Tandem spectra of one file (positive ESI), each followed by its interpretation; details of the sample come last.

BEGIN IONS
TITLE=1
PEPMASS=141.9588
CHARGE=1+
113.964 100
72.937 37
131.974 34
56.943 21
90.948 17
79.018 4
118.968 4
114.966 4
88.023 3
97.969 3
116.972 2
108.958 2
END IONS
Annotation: Reads as inorganic or metal-containing ion. Confidence 0.80. Retention time: 475 s.

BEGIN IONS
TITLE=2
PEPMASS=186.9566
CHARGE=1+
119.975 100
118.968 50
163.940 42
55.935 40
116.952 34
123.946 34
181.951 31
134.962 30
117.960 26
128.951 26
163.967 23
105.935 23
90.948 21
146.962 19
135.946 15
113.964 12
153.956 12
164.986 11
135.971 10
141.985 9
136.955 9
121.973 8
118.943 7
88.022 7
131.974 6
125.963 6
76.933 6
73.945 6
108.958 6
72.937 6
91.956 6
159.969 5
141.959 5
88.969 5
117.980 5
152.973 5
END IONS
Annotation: Reads as inorganic or metal-containing ion. Confidence 0.80. Retention time: 473 s.

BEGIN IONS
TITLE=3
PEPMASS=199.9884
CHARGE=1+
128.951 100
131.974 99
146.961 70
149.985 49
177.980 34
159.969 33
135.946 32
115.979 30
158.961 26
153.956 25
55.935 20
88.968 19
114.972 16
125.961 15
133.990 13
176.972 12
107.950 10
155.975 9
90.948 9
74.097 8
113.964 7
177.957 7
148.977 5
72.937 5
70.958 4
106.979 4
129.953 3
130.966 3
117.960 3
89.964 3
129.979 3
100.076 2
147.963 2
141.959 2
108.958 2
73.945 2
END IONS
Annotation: Reads as inorganic or metal-containing ion. Confidence 0.80. Retention time: 473 s.

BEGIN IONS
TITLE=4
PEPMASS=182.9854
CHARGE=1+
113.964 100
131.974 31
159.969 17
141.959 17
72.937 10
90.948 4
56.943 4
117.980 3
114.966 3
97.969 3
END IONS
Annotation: Reads as inorganic or metal-containing ion. Confidence 0.80. Retention time: 477 s.

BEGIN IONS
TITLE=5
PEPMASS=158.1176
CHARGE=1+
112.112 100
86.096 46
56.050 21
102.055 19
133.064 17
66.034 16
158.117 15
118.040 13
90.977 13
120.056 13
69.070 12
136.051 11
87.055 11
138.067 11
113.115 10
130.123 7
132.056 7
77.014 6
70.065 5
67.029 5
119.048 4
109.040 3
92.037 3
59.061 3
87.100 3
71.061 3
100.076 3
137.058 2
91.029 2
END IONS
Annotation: Likely formula C8H15NO2 ([M+H]+, ion C8H16NO2+). Confidence 0.85. Retention time: 462 s.
Fragment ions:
  158.117 C8H16NO2+ (precursor)
  130.123 C7H16NO+ (loss of CO)
  112.112 C7H14N+ (loss of CH2O2)
  102.055 C4H8NO2+ (loss of C4H8)
  86.096 C5H12N+ (loss of C3H4O2)
  70.065 C4H8N+ (loss of C4H8O2)
  69.070 C5H9+ (loss of C3H7NO2)
  66.034 C4H4N+ (loss of C4H12O2)
  56.050 C3H6N+
Chance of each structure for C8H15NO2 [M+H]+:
  2-methyl-4-(2-methylpropyl)-1,3-oxazolidin-5-one, CC(C)CC1NC(C)OC1=O, p=19%
  other, p=81%

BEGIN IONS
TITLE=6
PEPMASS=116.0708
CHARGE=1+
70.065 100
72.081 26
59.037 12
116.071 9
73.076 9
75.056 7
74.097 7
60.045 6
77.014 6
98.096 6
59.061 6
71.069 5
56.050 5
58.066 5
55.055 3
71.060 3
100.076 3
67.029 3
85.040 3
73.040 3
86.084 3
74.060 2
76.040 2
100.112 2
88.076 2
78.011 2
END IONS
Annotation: [M+H]+ of C5H9NO2, probably Proline, O=C(O)C1CCCN1. Class: Carboxylic acids and derivatives. Confidence 0.71. Retention time: 460 s.
Fragment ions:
  116.071 C5H10NO2+ (precursor)
  72.081 C4H10N+ (loss of CO2)
  70.065 C4H8N+ pyrrolinium (proline/pyrrolidine immonium)
  60.045 C2H6NO+ (loss of C3H4O)
  58.066 C3H8N+ (loss of C2H2O2)
  56.050 C3H6N+ (loss of C2H4O2)
Chance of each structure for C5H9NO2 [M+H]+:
  Proline, O=C(O)C1CCCN1, p=71%
  2-(prop-1-enylamino)acetic acid, CC=CNCC(=O)O, p=5%
  other, p=24%

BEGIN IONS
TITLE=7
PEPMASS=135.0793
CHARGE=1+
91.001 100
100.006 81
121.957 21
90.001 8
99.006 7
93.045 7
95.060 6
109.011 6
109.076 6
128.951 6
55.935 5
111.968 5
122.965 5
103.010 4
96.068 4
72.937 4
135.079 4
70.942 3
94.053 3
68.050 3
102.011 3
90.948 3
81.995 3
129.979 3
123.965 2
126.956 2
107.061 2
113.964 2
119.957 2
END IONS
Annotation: Ion formula probably C9H11O+. Possibly formed in the source. Some main peaks are unassigned, so the spectrum may be mixed. Retention time: 466 s.

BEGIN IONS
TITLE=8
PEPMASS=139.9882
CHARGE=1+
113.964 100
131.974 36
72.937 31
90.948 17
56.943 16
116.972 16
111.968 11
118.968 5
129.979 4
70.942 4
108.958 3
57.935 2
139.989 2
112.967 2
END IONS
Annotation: Reads as inorganic or metal-containing ion. Confidence 0.80. Retention time: 476 s.

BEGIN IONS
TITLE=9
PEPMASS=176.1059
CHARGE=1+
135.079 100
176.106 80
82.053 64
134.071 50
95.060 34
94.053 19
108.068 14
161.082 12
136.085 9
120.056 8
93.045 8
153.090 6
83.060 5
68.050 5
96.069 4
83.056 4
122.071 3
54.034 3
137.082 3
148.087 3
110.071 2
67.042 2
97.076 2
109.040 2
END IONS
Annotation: Ion formula probably C11H14NO+. This scan alone may not settle the call. Retention time: 462 s.

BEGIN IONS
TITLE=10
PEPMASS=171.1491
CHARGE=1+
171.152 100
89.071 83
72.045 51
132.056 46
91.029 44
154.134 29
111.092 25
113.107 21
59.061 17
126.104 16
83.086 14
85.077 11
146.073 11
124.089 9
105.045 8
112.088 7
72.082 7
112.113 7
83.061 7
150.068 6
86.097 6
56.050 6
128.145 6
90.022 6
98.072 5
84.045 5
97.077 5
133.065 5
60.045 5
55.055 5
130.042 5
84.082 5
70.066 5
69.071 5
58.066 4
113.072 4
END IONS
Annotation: Low-mass fragments fit 113.107 C6H13N2+, 111.092 C6H11N2+, 97.077 C5H9N2+, 89.071 C3H9N2O+, 86.097 C5H12N+, 85.077 C4H9N2+, 84.082 C5H10N+, 84.045 C4H6NO+, 83.086 C6H11+, 83.061 C4H7N2+, 72.082 C4H10N+, 72.045 C3H6NO+, 70.066 C4H8N+, 69.071 C5H9+, 60.045 C2H6NO+, 59.061 C2H7N2+, 58.066 C3H8N+, 56.050 C3H6N+, 55.055 C4H7+. Retention time: 463 s.

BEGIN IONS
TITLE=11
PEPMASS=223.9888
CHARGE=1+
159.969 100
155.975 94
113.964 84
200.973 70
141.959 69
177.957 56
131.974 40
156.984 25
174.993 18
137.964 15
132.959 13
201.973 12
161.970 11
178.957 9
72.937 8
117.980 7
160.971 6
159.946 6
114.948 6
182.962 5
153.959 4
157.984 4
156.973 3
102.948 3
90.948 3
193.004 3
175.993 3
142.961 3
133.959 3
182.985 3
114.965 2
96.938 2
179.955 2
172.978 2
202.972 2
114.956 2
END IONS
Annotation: Reads as inorganic or metal-containing ion. Confidence 0.80. Retention time: 477 s.

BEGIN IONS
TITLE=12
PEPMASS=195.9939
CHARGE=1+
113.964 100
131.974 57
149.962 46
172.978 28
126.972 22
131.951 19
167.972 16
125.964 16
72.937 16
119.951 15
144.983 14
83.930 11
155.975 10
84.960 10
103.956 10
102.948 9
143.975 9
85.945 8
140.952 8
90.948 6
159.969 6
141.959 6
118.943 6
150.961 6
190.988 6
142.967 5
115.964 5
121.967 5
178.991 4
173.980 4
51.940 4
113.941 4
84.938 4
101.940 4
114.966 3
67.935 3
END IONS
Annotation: Reads as inorganic or metal-containing ion. Confidence 0.80. Retention time: 470 s.

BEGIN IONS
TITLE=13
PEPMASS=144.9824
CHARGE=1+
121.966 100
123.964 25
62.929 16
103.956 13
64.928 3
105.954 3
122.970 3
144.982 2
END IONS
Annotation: Reads as inorganic or metal-containing ion. Confidence 0.80. Retention time: 465 s.

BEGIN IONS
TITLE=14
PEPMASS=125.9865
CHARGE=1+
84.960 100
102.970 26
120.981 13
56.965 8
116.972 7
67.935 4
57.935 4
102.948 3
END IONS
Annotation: Likely calcium adduct ion: CaC3H4NO2+. Confidence 0.65. Retention time: 469 s.

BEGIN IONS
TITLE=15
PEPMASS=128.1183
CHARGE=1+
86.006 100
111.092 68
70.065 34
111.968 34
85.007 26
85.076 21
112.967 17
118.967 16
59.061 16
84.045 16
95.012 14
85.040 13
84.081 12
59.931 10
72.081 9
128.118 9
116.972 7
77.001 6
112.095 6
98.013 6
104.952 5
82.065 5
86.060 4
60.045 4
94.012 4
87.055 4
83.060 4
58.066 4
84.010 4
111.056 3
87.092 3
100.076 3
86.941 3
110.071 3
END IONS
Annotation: Ion formula probably C6H14N3+. Some main peaks are unassigned, so the spectrum may be mixed. Retention time: 466 s.

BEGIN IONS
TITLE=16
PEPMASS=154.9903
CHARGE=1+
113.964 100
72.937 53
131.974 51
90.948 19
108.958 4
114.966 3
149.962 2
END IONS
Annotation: Reads as inorganic or metal-containing ion. Confidence 0.80. Retention time: 477 s.

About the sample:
Organism: Mus musculus
MS platform: Q-Exactive
Preparation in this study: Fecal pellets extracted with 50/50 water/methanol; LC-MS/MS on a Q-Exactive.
Treatment: intermittent hypoxia (IHH)
Time: collection 4
Genotype: LDLR knockout
Material: feces
Dose: 8 weeks
Setting: In chamber
Extract: 50/50 water/methanol
Cage: 1
Medium: high-fat diet
Latitude and longitude as deposited: 32.84 N, 117.26 W
Project: Mouse Fecal Metabolites
MassIVE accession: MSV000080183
